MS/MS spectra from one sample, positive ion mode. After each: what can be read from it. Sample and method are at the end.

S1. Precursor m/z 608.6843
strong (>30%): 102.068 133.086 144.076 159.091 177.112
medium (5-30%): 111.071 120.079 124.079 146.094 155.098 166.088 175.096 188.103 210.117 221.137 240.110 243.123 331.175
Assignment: Small ions: 144.076 C5H10N3O2+. Formula: undetermined. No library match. It comes off at 333 s.

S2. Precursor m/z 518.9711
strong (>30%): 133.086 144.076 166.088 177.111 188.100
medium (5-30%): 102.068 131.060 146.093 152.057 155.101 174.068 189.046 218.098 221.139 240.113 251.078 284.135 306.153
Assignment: Small ions: 144.076 C5H10N3O2+, 131.060 C8H7N2+. Formula: undetermined. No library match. It comes off at 320 s.

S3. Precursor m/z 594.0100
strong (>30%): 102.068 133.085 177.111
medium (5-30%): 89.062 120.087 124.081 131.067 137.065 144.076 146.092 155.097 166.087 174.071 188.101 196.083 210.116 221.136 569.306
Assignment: Small ions: 146.092 C5H12N3O2+, 144.076 C5H10N3O2+. Formula: undetermined. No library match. It comes off at 331 s.

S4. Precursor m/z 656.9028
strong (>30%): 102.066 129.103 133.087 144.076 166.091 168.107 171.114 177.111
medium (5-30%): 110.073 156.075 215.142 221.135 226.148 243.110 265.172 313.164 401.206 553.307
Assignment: Small ions: 144.076 C5H10N3O2+, 129.103 C6H13N2O+. Formula: undetermined. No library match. It comes off at 308 s.

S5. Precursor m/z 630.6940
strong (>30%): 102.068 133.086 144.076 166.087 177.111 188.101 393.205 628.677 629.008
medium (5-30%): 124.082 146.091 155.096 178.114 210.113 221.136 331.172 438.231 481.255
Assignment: Small ions: 146.091 C5H12N3O2+, 144.076 C5H10N3O2+. Formula: undetermined. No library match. It comes off at 336 s.

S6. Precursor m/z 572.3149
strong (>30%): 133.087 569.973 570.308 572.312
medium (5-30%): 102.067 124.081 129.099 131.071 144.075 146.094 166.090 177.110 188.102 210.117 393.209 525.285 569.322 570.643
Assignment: Small ions: 133.087 C6H13O3+, 131.071 C6H11O3+. Commonly read as 133.087 (polyethylene glycol unit), though other structures fit. Formula: undetermined. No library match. It comes off at 327 s.

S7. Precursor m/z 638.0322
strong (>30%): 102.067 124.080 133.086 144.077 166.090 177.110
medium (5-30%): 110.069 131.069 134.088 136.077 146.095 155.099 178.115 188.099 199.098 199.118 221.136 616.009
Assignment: Small ions: 136.077 C8H10NO+. Formula: undetermined. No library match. It comes off at 337 s.

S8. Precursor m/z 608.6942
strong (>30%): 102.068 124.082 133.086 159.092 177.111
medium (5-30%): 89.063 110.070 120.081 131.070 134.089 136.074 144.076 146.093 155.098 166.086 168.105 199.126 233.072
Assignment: Small ions: 144.076 C5H10N3O2+, 120.081 C8H10N+. Commonly read as 120.081 (phenylalanine immonium), though other structures fit. Formula: undetermined. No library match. It comes off at 334 s.

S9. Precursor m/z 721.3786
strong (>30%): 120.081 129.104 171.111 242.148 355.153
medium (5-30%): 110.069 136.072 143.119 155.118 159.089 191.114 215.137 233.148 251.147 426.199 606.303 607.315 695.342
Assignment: Small ions: 143.119 C7H15N2O+, 120.081 C8H10N+. Commonly read as 120.081 (phenylalanine immonium), though other structures fit. Formula: undetermined. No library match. It comes off at 332 s.

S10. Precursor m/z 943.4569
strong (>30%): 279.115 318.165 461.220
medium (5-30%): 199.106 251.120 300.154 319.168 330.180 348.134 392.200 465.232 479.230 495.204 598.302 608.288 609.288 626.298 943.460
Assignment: Ion formula probably C45H67N8O12S+. Estimated probability 0.62. It comes off at 312 s.

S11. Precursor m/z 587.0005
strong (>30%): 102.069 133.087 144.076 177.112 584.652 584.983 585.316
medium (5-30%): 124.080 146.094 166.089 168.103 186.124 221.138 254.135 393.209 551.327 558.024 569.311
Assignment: Small ions: 144.076 C5H10N3O2+. Formula: undetermined. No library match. It comes off at 330 s.

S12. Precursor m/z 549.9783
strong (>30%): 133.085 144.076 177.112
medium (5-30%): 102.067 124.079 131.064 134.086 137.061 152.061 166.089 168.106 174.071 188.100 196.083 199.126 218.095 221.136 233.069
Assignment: Small ions: 144.076 C5H10N3O2+, 137.061 C8H9O2+. Formula: undetermined. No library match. It comes off at 325 s.

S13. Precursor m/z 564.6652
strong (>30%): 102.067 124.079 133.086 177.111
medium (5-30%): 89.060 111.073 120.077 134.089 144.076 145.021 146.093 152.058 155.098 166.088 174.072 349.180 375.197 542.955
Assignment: Small ions: 166.088 C9H12NO2+, 89.060 C4H9O2+. Formula: undetermined. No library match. It comes off at 329 s.

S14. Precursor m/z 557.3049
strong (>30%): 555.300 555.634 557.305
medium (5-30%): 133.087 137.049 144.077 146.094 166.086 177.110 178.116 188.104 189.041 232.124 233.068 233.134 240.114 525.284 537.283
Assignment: Losses from the precursor: CH4O to 525.284. Small ions: 133.087 C6H13O3+. Commonly read as 133.087 (polyethylene glycol unit), though other structures fit. Formula: undetermined. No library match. It comes off at 325 s.

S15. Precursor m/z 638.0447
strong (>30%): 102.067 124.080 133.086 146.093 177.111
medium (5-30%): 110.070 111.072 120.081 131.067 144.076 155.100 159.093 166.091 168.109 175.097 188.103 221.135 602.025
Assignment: Losses from the precursor: 2 H2O to 602.025. Small ions: 144.076 C5H10N3O2+, 120.081 C8H10N+. Formula: undetermined. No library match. It comes off at 338 s.

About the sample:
Source: Homo sapiens
Acquired on: maXis
This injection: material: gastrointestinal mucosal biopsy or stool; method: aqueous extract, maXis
Study: Human dataset
Keywords: Human, Gastrointestinal tract
MassIVE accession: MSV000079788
